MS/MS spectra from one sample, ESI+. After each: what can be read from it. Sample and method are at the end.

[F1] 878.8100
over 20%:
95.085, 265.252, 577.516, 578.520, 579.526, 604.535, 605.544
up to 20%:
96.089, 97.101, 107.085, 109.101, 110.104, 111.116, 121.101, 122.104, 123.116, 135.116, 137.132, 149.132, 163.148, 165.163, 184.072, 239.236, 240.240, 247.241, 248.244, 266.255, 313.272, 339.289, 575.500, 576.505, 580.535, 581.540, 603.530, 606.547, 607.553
Composition C55H108NO6+; not identified further. Retention time: 73.3 min.

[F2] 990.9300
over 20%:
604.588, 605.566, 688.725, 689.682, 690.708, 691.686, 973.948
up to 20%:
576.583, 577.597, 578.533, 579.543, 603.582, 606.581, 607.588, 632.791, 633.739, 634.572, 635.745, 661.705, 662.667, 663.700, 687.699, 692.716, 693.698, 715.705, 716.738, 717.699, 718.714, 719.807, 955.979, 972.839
Composition C63H122NO6+; not identified further. The selected precursor is its M+2 isotope peak. Retention time: 73.4 min.

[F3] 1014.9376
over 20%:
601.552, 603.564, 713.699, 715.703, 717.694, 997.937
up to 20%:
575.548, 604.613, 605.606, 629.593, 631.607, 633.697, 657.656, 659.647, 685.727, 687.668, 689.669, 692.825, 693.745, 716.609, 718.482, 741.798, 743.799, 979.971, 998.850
Tentative composition C65H124NO6+. A better scan would help confirm this. Retention time: 73.4 min.

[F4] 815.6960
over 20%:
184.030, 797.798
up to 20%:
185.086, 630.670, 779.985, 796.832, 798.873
Probably SM 42:1;O2, C47H95N2O6P, as [M+H]+. Retention time: 73.5 min.

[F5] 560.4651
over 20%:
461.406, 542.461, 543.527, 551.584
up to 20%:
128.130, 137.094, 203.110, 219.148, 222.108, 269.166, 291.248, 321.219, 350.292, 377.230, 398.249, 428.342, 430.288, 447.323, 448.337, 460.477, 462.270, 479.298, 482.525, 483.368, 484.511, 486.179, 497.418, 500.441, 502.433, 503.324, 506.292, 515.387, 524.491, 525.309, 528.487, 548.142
Composition C35H62NO4+; not identified further. A better scan would help confirm this. Retention time: 73.6 min.

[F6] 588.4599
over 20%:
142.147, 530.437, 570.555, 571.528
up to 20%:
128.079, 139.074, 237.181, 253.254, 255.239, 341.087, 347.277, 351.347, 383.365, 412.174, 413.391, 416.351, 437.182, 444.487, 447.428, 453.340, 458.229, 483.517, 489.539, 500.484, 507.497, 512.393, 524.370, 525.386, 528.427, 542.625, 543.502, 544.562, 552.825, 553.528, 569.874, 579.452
Tentative composition C36H62NO5+. A better scan would help confirm this. Much of the strong signal is not assigned to this ion. Retention time: 73.6 min.

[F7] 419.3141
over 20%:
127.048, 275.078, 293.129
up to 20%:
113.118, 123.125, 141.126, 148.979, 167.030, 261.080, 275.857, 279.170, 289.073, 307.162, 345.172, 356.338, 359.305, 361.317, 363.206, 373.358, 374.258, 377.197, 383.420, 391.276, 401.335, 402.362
Composition C26H43O4+; not identified further. A better scan would help confirm this. Much of the strong signal is not assigned to this ion. Retention time: 73.6 min.

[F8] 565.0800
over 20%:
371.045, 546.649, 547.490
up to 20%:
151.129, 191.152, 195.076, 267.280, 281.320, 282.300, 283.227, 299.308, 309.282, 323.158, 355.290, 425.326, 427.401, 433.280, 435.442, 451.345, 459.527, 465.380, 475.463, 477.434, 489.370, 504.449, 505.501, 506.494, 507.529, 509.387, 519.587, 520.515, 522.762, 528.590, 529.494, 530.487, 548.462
Tentative composition C16H27N2O16P2+. A better scan would help confirm this. Retention time: 73.7 min.

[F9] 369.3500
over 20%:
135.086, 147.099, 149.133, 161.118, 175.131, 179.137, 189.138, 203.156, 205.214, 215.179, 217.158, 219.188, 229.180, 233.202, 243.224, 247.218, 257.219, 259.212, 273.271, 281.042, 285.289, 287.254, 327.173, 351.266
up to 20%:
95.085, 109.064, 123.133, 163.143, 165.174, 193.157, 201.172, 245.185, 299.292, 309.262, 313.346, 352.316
Composition C27H45+; not identified further. A better scan would help confirm this. Much of the strong signal is not assigned to this ion. Retention time: 73.7 min.

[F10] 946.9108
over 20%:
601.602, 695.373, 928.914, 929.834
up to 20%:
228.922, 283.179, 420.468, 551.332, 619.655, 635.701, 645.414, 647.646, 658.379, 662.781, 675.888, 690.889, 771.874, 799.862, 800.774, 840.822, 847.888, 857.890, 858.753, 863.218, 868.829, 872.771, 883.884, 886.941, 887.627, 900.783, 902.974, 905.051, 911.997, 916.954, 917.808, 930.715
Tentative composition C61H120NO5+. Retention time: 73.8 min.

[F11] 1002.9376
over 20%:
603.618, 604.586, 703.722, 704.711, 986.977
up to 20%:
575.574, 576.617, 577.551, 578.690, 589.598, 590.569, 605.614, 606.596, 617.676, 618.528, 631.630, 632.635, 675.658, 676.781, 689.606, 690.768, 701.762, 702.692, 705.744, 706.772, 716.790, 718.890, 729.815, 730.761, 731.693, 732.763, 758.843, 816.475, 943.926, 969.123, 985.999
Tentative composition C64H124NO6+. Retention time: 73.8 min.

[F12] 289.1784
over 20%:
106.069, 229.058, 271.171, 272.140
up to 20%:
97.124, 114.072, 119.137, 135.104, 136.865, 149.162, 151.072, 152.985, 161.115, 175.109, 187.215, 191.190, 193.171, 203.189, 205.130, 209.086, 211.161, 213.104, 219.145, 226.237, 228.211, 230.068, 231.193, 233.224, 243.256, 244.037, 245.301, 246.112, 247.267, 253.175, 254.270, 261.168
Tentative composition C18H25O3+. Much of the strong signal is not assigned to this ion. Retention time: 73.8 min.

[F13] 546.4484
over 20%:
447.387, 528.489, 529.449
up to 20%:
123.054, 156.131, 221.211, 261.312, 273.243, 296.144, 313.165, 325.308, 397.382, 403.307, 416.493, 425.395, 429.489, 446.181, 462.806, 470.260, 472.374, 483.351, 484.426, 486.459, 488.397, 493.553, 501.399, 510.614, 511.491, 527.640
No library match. Tentative formulas, best first: C34H60NO4+, score 0.32. Retention time: 73.9 min.

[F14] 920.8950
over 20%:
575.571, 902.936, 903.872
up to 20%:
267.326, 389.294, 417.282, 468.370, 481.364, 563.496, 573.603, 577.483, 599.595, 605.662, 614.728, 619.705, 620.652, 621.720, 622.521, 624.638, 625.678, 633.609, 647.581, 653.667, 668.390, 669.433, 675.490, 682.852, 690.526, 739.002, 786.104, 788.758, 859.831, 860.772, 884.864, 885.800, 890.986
Tentative composition C59H118NO5+. A better scan would help confirm this. Retention time: 73.9 min.

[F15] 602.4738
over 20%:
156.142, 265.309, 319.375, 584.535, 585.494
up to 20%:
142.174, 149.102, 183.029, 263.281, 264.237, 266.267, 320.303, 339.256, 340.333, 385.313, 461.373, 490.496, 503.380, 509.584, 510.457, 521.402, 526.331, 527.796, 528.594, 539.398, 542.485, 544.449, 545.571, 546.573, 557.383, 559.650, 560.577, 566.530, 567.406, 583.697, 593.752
Tentative composition C37H64NO5+. A better scan would help confirm this. Retention time: 73.9 min.

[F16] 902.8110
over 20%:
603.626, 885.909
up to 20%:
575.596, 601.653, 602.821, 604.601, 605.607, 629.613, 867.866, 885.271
Composition C57H108NO6+; not identified further. A better scan would help confirm this. Retention time: 74.0 min.

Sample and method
Organism: Mus musculus
Instrument: LTQ Orbitrap Velos
Study design: Mouse lungs were collected after infection with wild-type H7N9 influenza virus, mutant H7N9 viruses or mock inoculum. Lipidomics was measured at 1, 2, 4 and 7 days post infection to follow the host lipid response over time.
This injection: time: 1 days; method: lipidomics LC-MS/MS positive mode, LTQ Orbitrap Velos; material: lung
Study: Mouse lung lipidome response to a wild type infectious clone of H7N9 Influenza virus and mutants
Keywords: omics, lipidomics, H7N9
